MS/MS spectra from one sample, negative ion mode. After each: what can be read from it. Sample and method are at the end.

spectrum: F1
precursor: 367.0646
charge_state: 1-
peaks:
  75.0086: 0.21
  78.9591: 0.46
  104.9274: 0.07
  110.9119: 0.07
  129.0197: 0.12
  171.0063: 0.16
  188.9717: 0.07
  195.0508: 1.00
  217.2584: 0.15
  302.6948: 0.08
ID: Best ion formula, uncertain: C9H20O13P-. Another ion of the same compound would help confirm this. Observed at 542 s. Energy setting: 57.
Fragment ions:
- 75.0086 = C2H3O3-
- 78.9591 = O3P-
- 129.0197 = C5H5O4-
- 171.0063 = C3H8O6P- (loss of C6H12O7)
- 195.0508 = C6H11O7- (loss of C3H9O6P)

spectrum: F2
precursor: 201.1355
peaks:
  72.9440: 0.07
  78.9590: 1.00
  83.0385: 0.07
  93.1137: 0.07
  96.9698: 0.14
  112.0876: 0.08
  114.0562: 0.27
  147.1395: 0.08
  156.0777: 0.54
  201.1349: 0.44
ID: Composition C8H17N4O2-; not identified further. This scan alone may not settle the call. Observed at 550 s. Energy setting: 57.

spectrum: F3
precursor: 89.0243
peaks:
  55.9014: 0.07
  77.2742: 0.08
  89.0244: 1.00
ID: Composition C3H5O3-; not identified further. This scan alone may not settle the call. Observed at 552 s. Energy setting: 57.

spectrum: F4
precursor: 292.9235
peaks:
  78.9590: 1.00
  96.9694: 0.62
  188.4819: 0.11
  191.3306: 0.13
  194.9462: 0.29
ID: Likely inorganic or metal-containing ion. Observed at 589 s. Energy setting: 57.

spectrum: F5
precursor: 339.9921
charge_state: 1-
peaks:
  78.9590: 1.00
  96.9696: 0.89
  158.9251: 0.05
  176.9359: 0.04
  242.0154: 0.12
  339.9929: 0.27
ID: C6H13O12P2-; most likely C6H14O12P2 as [M-H]-. No structure assigned. Likely class: Organooxygen compounds. What was isolated is the M+1 isotope of that ion. Observed at 617 s. Energy setting: 57.

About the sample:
Species: Homo sapiens; Rickettsia parkeri
MS platform: Thermo Q Exactive HF hybrid Orbitrap
Study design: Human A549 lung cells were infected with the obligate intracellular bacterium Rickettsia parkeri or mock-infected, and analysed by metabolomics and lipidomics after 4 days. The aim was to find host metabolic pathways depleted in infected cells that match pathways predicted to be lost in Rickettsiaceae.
Sample metadata: strain: A549; time: 4 days; material: A549 cells; treatment: Rickettsia parkeri infection; genotype: Rickettsia parkeri & human
Study: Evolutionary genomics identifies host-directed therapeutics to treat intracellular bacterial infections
